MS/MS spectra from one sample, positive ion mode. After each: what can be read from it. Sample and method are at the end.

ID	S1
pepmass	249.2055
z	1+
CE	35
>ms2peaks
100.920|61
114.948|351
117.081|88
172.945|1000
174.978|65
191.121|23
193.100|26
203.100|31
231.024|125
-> Composition C13H29O4+; not identified further. This scan alone may not settle the call. Much of the strong signal is not assigned to this ion. Retention 540 s.

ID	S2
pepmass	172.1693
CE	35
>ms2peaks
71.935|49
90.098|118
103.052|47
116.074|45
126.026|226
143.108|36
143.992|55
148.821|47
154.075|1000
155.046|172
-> Ion formula probably C10H22NO+. Much of the strong signal is not assigned to this ion. The spectrum may be mixed. Retention 541 s.

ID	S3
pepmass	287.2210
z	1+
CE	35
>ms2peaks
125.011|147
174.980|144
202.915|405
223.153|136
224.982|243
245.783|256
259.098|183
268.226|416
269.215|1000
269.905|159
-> Ion formula probably C16H31O4+. Much of the strong signal is not assigned to this ion. Retention 541 s.

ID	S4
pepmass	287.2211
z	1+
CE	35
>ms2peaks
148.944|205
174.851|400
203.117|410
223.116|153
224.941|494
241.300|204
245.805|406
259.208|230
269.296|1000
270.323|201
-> Ion formula probably C16H31O4+. This ion alone may not settle the call. Much of the strong signal is not assigned to this ion. Retention 543 s.

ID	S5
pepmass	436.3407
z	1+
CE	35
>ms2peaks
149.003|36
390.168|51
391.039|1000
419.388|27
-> Ion formula probably C26H46NO4+. This scan alone may not settle the call. Much of the strong signal is not assigned to this ion. Retention 544 s.

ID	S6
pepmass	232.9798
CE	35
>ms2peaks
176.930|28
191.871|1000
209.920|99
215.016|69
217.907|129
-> Reads as inorganic or metal-containing ion. (p = 0.80). Retention 546 s.

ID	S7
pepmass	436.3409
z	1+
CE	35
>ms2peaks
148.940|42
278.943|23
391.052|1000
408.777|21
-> Ion formula probably C26H46NO4+. This scan alone may not settle the call. Much of the strong signal is not assigned to this ion. Retention 547 s.

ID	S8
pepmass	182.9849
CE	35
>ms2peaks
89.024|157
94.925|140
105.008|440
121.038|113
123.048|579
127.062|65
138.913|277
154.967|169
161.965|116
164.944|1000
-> Reads as inorganic or metal-containing ion. This scan alone may not settle the call. (p = 0.78). Retention 550 s.

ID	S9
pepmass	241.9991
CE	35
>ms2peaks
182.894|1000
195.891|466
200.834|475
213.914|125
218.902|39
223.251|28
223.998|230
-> Reads as inorganic or metal-containing ion. (p = 0.65). Retention 556 s.

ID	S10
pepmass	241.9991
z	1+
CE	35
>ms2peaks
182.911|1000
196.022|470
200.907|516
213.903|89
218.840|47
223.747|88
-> Reads as inorganic or metal-containing ion. (p = 0.80). Retention 559 s.

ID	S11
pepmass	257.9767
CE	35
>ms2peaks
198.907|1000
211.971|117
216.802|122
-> Reads as inorganic or metal-containing ion. (p = 0.65). Retention 559 s.

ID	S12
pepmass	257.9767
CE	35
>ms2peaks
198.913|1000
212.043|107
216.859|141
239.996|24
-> Reads as inorganic or metal-containing ion. (p = 0.65). Retention 561 s.

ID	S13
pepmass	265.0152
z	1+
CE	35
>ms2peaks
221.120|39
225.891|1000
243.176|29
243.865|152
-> Reads as inorganic or metal-containing ion. (p = 0.65). Retention 563 s.

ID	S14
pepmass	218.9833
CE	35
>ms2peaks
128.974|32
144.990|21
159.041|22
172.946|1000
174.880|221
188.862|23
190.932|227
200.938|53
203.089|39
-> Reads as inorganic or metal-containing ion. (p = 0.65) The spectrum may be mixed. Retention 564 s.

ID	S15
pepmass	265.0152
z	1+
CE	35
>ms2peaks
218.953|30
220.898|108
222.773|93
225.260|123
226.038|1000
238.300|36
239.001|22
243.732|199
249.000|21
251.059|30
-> Reads as inorganic or metal-containing ion. This scan alone may not settle the call. (p = 0.78). Retention 565 s.

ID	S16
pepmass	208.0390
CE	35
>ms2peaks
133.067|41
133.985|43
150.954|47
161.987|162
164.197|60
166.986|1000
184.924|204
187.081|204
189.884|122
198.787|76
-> Reads as inorganic or metal-containing ion. (p = 0.65). Retention 566 s.

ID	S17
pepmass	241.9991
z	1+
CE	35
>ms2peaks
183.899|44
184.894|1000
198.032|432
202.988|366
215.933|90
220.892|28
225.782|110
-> Reads as inorganic or metal-containing ion. (p = 0.65). Retention 567 s.

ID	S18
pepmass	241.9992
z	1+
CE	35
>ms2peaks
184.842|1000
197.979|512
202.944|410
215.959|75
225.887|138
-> Reads as inorganic or metal-containing ion. (p = 0.65). Retention 569 s.

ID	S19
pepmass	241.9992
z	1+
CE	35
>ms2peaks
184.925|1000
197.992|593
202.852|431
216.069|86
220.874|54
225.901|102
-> Reads as inorganic or metal-containing ion. (p = 0.65). Retention 571 s.

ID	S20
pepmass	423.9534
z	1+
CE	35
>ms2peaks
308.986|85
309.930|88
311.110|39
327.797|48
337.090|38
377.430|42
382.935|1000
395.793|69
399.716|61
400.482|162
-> Reads as inorganic or metal-containing ion. This scan alone may not settle the call. (p = 0.74). Retention 571 s.

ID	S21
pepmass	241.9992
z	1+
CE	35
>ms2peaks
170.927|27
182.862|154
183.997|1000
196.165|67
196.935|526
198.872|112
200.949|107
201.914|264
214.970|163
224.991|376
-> Reads as inorganic or metal-containing ion. (p = 0.65). Retention 571 s.

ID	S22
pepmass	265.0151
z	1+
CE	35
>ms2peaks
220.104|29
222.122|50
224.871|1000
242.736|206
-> Reads as inorganic or metal-containing ion. (p = 0.65). Retention 572 s.

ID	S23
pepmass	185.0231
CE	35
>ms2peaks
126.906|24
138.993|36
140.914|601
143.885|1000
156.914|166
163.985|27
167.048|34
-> Reads as inorganic or metal-containing ion. (p = 0.65). Retention 572 s.

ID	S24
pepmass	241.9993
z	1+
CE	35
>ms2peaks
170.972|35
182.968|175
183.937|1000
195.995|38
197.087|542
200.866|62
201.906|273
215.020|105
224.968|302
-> Reads as inorganic or metal-containing ion. (p = 0.65). Retention 573 s.

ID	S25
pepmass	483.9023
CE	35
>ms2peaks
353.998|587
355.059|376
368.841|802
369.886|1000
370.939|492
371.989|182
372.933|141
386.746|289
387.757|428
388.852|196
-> Reads as inorganic or metal-containing ion. (p = 0.65). Retention 573 s.

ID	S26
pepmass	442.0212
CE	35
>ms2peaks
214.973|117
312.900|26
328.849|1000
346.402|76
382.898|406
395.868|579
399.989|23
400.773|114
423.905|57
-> Reads as inorganic or metal-containing ion. (p = 0.65) The spectrum may be mixed. Retention 575 s.

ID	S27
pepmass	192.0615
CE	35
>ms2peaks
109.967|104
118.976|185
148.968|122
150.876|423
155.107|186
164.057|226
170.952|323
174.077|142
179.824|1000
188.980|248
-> Unknown. Retention 577 s.

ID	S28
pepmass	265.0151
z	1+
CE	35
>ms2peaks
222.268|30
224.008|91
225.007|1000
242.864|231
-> Reads as inorganic or metal-containing ion. This scan alone may not settle the call. (p = 0.78). Retention 577 s.

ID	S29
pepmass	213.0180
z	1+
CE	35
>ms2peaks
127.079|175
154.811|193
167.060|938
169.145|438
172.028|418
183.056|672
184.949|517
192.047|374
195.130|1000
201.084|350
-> No annotation. Retention 580 s.

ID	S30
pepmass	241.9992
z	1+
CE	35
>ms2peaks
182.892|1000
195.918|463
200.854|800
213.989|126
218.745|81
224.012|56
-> Reads as inorganic or metal-containing ion. (p = 0.80). Retention 580 s.

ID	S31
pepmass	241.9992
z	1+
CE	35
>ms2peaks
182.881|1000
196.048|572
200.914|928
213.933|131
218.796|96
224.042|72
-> Reads as inorganic or metal-containing ion. (p = 0.65). Retention 582 s.

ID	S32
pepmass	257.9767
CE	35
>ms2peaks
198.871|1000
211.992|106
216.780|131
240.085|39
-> Reads as inorganic or metal-containing ion. (p = 0.65). Retention 582 s.

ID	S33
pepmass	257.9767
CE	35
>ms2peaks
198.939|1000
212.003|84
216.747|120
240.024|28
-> Reads as inorganic or metal-containing ion. This scan alone may not settle the call. (p = 0.78). Retention 583 s.

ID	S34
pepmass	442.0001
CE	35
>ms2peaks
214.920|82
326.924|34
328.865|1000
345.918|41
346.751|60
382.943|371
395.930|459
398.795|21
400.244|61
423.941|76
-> Reads as inorganic or metal-containing ion. (p = 0.65) The spectrum may be mixed. Retention 584 s.

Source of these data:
Listed for the study as a whole: Petroselinum crispum, blank sample
Mass spectrometer: LTQ-FT (Thermo Fisher Scientific)
This injection: cultivar: Paramount; tissue: shoot; organism: Petroselinum crispum
Data set: LC-MS analysis of parsley
